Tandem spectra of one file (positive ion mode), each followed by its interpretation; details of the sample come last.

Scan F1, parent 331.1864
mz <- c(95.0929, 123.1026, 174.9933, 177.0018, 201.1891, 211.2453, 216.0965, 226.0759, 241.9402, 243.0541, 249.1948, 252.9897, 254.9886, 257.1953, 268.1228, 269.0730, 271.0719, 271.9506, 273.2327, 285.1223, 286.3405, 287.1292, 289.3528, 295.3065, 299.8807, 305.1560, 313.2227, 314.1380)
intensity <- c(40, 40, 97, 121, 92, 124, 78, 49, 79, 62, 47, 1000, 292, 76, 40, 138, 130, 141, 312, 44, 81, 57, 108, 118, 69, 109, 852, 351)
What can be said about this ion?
Best ion formula, uncertain: C15H27N2O6+. Another ion of the same compound would help confirm this. Some main peaks are unassigned, so the spectrum may be mixed. It comes off at 44 s.

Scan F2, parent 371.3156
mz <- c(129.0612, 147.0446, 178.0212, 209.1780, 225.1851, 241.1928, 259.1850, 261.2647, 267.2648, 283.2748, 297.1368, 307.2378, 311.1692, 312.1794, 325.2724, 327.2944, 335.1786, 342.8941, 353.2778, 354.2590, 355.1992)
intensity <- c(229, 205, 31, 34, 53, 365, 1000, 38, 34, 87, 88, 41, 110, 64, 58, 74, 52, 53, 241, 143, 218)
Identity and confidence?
Best ion formula, uncertain: C22H43O4+. Some main peaks are unassigned, so the spectrum may be mixed. It comes off at 109 s.

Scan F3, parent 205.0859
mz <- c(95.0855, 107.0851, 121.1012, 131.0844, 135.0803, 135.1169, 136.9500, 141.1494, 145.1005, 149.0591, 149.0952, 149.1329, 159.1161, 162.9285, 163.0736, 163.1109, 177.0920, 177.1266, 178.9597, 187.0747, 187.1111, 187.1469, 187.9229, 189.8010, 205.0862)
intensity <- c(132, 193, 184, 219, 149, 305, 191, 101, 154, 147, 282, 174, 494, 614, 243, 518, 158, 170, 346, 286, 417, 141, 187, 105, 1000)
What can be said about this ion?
Best ion formula, uncertain: C12H13O3+. It comes off at 125 s.

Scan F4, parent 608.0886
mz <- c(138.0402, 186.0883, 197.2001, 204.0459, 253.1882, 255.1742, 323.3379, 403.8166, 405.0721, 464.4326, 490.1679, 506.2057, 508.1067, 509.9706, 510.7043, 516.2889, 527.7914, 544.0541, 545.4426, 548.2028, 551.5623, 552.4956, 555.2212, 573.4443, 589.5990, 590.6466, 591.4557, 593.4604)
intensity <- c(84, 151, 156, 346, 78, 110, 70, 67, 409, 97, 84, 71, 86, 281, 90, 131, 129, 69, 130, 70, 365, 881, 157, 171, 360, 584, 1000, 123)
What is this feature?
Best ion formula, uncertain: C17H28N3O17P2+. Some main peaks are unassigned, so the spectrum may be mixed. It comes off at 150 s.

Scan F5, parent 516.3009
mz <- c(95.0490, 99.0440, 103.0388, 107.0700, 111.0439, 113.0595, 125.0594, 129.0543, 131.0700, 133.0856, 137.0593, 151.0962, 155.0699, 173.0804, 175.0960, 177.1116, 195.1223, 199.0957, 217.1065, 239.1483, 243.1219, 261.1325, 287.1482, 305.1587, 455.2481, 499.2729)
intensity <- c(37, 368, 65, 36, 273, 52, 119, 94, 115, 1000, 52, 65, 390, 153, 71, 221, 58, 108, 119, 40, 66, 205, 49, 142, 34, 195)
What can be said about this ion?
Ion C22H46NO12+, likely [M+NH4]+ of C22H42O12; structure open. Estimated probability 0.81. It comes off at 180 s.
Assigned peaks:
- 499.2729 C22H43O12+
- 261.1325 C12H21O6+
- 243.1219 C12H19O5+
- 239.1483 C10H23O6+
- 217.1065 C10H17O5+
- 199.0957 C10H15O4+
- 195.1223 C8H19O5+
- 177.1116 C8H17O4+
- 175.0960 C8H15O4+
- 173.0804 C8H13O4+
- 155.0699 C8H11O3+
- 151.0962 C6H15O4+
- 137.0593 C8H9O2+
- 133.0856 C6H13O3+
- 131.0700 C6H11O3+
- 129.0543 C6H9O3+
- 125.0594 C7H9O2+
- 113.0595 C6H9O2+
- 111.0439 C6H7O2+
- 103.0388 C4H7O3+
- 99.0440 C5H7O2+
Structure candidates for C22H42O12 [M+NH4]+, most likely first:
- OCCOCCOCCOCCOC1COC2C(OCCOCCOCCOCCO)COC12 (0.11)
- O=C(CCCCC(=O)OCCOCCOCCOCCO)OCCOCCOCCOCCO (0.05)
- something else (0.84)

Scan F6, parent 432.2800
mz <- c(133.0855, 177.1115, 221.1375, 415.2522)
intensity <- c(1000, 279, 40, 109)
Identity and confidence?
Likely Nonaethylene glycol, OCCOCCOCCOCCOCCOCCOCCOCCOCCO (C18H38O10, [M+NH4]+). Likely class: Organooxygen compounds. Estimated probability 0.77. It comes off at 223 s.
Assigned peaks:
- 415.2522 C18H39O10+
- 221.1375 C10H21O5+ (*CCOCCOCCOCCOCCO)
- 177.1115 C8H17O4+ (*CCOCCOCCOCCO)
- 133.0855 C6H13O3+ (*CCOCCOCCO)
Structure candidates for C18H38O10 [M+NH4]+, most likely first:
- Nonaethylene glycol, OCCOCCOCCOCCOCCOCCOCCOCCOCCO (0.77)
- something else (0.23)

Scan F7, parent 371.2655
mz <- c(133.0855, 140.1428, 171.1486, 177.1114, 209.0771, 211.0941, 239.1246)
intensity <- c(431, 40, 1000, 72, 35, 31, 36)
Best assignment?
Formula candidates: C18H35N4O4+ 0.08. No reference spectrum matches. It comes off at 229 s.

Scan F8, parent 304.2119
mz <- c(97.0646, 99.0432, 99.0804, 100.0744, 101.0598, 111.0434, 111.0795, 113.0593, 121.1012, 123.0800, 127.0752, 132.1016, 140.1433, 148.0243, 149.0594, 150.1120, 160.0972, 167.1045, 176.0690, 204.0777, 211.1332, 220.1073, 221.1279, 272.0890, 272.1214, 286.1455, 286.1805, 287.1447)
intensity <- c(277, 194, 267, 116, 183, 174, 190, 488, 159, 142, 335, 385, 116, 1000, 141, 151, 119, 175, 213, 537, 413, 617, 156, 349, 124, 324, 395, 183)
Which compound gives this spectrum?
Fragments with one fitting formula: 160.0972 C7H14NO3+, 150.1120 C6H16NO3+, 140.1433 C9H18N+. No formula scored well. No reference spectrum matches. It comes off at 353 s.

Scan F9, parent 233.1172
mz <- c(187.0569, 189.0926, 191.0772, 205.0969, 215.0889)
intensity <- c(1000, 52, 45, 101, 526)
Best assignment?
The ion is C14H17O3+. A better scan would help confirm this. Some main peaks are unassigned, so the spectrum may be mixed. It comes off at 359 s.

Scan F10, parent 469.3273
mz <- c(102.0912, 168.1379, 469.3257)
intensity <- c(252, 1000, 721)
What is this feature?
Formula candidates: C25H45N2O6+ 0.22. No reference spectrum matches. It comes off at 365 s.

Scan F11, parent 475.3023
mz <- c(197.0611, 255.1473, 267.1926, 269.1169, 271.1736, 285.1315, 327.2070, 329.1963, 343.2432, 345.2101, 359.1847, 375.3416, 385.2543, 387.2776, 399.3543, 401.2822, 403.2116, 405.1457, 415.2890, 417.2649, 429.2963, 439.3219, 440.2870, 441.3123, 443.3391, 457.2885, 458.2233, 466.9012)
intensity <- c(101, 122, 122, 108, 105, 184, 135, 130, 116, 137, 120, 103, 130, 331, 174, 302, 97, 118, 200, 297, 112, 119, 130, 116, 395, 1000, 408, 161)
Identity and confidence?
Losses from the precursor: H2S to 441.3123, CH2O2 to 429.2963. No formula scored well. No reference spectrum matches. It comes off at 367 s.

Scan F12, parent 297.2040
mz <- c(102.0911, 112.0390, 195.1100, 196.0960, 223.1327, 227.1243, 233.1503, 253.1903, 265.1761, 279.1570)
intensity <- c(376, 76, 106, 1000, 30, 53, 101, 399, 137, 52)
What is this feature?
No formula scored well. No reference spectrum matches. It comes off at 374 s.

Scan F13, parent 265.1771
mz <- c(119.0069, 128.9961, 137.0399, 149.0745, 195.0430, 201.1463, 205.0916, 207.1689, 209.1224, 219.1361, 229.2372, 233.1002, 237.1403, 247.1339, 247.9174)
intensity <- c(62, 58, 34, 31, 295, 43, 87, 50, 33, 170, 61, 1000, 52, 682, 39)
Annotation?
Best ion formula, uncertain: C16H25O3+. The call may need more than this one scan. Some main peaks are unassigned, so the spectrum may be mixed. It comes off at 386 s.

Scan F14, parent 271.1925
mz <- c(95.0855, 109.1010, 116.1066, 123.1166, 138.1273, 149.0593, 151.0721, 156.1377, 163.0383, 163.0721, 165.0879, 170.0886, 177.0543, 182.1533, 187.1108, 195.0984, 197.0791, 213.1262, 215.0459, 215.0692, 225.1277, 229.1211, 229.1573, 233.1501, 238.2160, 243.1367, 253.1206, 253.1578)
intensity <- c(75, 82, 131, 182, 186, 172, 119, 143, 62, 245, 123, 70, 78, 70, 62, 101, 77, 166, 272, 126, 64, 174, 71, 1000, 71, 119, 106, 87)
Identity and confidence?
Fragments with one fitting formula: 138.1273 C9H16N+, 123.1166 C9H15+, 109.1010 C8H13+, 95.0855 C7H11+. No formula scored well. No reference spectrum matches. It comes off at 403 s.

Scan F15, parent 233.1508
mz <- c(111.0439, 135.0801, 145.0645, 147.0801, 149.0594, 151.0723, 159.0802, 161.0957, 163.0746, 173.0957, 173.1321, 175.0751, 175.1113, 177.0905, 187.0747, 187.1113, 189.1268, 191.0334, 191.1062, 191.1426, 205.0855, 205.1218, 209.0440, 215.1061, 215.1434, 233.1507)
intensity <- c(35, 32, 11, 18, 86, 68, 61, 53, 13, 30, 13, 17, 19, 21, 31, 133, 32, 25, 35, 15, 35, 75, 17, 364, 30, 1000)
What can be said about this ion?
Best ion formula, uncertain: C13H22NaO2+. Another ion of the same compound would help confirm this. It comes off at 421 s.

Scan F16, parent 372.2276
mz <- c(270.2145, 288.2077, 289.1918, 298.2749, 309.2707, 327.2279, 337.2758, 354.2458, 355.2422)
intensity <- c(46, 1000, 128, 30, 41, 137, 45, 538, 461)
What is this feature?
Best ion formula, uncertain: C21H30N3O3+. Estimated probability 0.59. It comes off at 425 s.
Assigned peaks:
- 327.2279 C20H29N3O+•
- 289.1918 C17H25N2O2+

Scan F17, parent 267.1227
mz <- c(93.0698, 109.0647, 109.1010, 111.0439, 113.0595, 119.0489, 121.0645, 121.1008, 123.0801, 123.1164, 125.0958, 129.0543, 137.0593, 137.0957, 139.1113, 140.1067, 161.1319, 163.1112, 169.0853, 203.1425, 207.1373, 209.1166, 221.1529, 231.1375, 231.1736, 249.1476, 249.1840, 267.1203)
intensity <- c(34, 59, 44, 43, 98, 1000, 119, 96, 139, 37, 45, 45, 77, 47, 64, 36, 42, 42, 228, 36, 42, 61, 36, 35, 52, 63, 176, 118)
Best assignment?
Best ion formula, uncertain: C14H19O5+. Estimated probability 0.59. It comes off at 440 s.
Assigned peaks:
- 267.1203 C14H19O5+ (precursor)
- 209.1166 C12H17O3+
- 169.0853 C9H13O3+
- 163.1112 C11H15O+
- 161.1319 C12H17+
- 139.1113 C9H15O+
- 137.0957 C9H13O+
- 137.0593 C8H9O2+
- 129.0543 C6H9O3+
- 125.0958 C8H13O+
- 123.0801 C8H11O+
- 121.1008 C9H13+
- 121.0645 C8H9O+
- 119.0489 C8H7O+
- 113.0595 C6H9O2+
- 111.0439 C6H7O2+
- 109.1010 C8H13+
- 109.0647 C7H9O+

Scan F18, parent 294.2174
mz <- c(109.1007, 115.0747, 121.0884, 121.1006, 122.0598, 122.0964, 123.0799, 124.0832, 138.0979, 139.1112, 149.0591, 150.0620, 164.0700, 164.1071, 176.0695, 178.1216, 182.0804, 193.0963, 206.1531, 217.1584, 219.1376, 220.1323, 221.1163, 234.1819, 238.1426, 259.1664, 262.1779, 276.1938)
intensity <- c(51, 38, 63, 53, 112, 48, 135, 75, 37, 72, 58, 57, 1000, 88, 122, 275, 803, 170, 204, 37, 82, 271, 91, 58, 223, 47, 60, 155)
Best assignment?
Fragments with one fitting formula: 121.1006 C9H13+, 109.1007 C8H13+. No formula scored well. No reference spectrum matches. It comes off at 446 s.

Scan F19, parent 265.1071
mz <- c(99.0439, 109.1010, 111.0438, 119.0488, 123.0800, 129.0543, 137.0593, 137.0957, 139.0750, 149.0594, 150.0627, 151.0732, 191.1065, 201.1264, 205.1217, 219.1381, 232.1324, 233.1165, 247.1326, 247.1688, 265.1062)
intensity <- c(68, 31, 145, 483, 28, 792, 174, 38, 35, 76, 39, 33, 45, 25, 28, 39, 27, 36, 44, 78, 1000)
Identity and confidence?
Best ion formula, uncertain: C14H17O5+. Estimated probability 0.65. It comes off at 451 s.
Assigned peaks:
- 265.1062 C14H17O5+ (precursor)
- 191.1065 C12H15O2+
- 149.0594 C9H9O2+
- 139.0750 C8H11O2+
- 137.0957 C9H13O+
- 137.0593 C8H9O2+
- 129.0543 C6H9O3+
- 119.0488 C8H7O+
- 111.0438 C6H7O2+
- 99.0439 C5H7O2+
Structure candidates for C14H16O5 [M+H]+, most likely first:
- Cc1ccc(C(=O)OC2COC3C(O)COC23)cc1 (0.19)
- Cc1ccccc1C(=O)OC1COC2C(O)COC12 (in silico) (0.03)
- something else (0.78)

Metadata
Source: Homo sapiens
Mass spectrometer: LTQ Orbitrap Velos
Study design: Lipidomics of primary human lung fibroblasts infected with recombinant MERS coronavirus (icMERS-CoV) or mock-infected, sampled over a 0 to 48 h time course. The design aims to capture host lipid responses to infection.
This injection: material: primary lung fibroblasts; time: 36 h; method: lipidomics LC-MS/MS, HSST3 column, positive mode; treatment: icMERS-CoV infection
Data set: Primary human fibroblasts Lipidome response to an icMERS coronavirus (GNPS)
